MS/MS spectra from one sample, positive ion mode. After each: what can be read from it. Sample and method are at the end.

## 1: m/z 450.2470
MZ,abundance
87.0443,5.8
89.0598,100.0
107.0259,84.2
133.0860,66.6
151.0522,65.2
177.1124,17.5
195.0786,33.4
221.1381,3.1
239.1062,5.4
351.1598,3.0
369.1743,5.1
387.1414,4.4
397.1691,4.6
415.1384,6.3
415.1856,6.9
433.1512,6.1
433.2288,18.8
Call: Likely OCCOCCOCCOCCOCCOCCOCCOCCOCCCl (C18H37ClO9, [M+NH4]+). (p = 0.76). It comes off at 306 s.
Possible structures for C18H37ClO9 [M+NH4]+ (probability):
  OCCOCCOCCOCCOCCOCCOCCOCCOCCCl, p=76%
  something else, p=24%
Annotated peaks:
  87.0443 = C4H7O2+
  89.0598 = C4H9O2+ (piece *CCOCCO)
  107.0259 = C4H8ClO+ (piece *CCOCCCl)
  133.0860 = C6H13O3+ (piece *CCOCCOCCO)
  151.0522 = C6H12ClO2+ (piece *CCOCCOCCCl)
  177.1124 = C8H17O4+ (piece *CCOCCOCCOCCO)
  195.0786 = C8H16ClO3+ (piece *CCOCCOCCOCCCl)

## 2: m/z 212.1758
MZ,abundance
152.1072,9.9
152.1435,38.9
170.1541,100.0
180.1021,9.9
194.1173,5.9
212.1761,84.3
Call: Likely formula C11H21N3O ([M+H]+, ion C11H22N3O+). (p = 0.79). It comes off at 309 s.
Annotated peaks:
  152.1072 = C9H14NO+ (loss of C2H8N2)
  152.1435 = C10H18N+ (loss of CH4N2O)
  170.1541 = C10H20NO+ (loss of CH2N2)
  212.1761 = C11H22N3O+ precursor

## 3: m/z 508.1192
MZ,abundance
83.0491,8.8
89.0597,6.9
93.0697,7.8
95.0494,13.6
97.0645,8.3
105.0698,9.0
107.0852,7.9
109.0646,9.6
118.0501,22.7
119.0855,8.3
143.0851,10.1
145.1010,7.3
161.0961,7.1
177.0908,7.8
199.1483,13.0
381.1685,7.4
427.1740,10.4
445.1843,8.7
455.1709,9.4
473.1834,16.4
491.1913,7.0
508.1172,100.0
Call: By mass alone: 145.1010 C11H13+, 119.0855 C9H11+, 118.0501 C4H8NO3+, 109.0646 C7H9O+, 107.0852 C8H11+, 105.0698 C8H9+, 97.0645 C6H9O+, 95.0494 C6H7O+, 93.0697 C7H9+, 89.0597 C4H9O2+, 83.0491 C5H7O+. It comes off at 309 s.

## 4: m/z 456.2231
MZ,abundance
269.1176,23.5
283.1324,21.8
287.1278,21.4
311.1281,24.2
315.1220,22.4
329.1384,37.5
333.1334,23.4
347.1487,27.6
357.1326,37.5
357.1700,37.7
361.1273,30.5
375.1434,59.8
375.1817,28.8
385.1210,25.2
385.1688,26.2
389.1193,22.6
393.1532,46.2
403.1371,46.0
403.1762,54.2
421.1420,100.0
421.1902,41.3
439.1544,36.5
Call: Likely formula C22H30O9 ([M+NH4]+, ion C22H34NO9+). It comes off at 311 s.

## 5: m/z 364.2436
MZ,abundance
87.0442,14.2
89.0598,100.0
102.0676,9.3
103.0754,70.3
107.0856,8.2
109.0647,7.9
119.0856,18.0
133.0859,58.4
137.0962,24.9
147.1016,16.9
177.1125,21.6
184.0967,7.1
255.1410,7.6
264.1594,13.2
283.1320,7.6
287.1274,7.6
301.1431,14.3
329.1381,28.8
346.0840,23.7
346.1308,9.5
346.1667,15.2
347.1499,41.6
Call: By mass alone: 147.1016 C7H15O3+, 137.0962 C9H13O+, 133.0859 C6H13O3+, 119.0856 C9H11+, 109.0647 C7H9O+, 107.0856 C8H11+, 103.0754 C5H11O2+, 89.0598 C4H9O2+, 87.0442 C4H7O2+. It comes off at 312 s.

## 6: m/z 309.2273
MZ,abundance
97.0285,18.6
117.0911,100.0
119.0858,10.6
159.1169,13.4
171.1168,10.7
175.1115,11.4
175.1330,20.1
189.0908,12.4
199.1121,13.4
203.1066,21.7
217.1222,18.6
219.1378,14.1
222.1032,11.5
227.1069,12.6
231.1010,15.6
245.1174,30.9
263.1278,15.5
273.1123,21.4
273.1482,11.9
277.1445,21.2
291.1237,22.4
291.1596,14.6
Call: Likely formula C15H32O6 ([M+H]+, ion C15H33O6+). Some main peaks are unassigned, so the spectrum may be mixed. It comes off at 317 s.

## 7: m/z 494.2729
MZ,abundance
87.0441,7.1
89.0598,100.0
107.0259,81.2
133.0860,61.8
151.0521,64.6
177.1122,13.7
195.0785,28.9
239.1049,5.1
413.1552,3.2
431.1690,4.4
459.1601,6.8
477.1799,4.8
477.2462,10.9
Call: [M+NH4]+ of C20H41ClO10; best candidate, uncertain: OCCOCCOCCOCCOCCOCCOCCOCCOCCOCCCl. (p = 0.66). It comes off at 317 s.
Possible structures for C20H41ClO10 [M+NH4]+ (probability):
  OCCOCCOCCOCCOCCOCCOCCOCCOCCOCCCl, p=66%
  something else, p=34%
Annotated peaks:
  87.0441 = C4H7O2+
  89.0598 = C4H9O2+
  107.0259 = C4H8ClO+
  133.0860 = C6H13O3+
  151.0521 = C6H12ClO2+
  177.1122 = C8H17O4+
  195.0785 = C8H16ClO3+
  239.1049 = C10H20ClO4+
  477.2462 = C20H42ClO10+ (loss of NH3)

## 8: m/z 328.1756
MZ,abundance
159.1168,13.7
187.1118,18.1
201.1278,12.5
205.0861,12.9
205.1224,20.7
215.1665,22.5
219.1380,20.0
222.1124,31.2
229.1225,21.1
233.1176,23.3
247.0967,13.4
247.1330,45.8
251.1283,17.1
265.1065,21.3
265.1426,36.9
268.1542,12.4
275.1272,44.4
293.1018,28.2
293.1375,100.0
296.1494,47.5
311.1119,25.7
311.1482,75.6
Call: Ion formula C16H26NO6+; adduct and structure open. (p = 1.00). It comes off at 318 s.
Annotated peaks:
  159.1168 = C12H15+
  187.1118 = C13H15O+
  201.1278 = C14H17O+
  205.1224 = C13H17O2+
  215.1665 = C15H21N+•
  219.1380 = C14H19O2+
  222.1124 = C12H16NO3+
  229.1225 = C15H17O2+ (loss of CH9NO4)
  233.1176 = C14H17O3+ (loss of C2H9NO3)
  247.0967 = C14H15O4+ (loss of C2H11NO2)
  247.1330 = C15H19O3+ (loss of CH7NO3)
  251.1283 = C14H19O4+ (loss of C2H7NO2)
  265.1065 = C14H17O5+ (loss of C2H9NO)
  265.1426 = C15H21O4+ (loss of CH5NO2)
  268.1542 = C14H22NO4+ (loss of C2H4O2)
  275.1272 = C16H19O4+ (loss of 2 H2O + NH3)
  296.1494 = C15H22NO5+ (loss of CH4O)
  311.1482 = C16H23O6+ (loss of NH3)

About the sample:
Source given for the study: Ocean Environmental Samples
MS platform: Q Exactive
Method: Q Exactive LC-MS
Title: 220420 PlumesBlooms EnvMetabOrbi
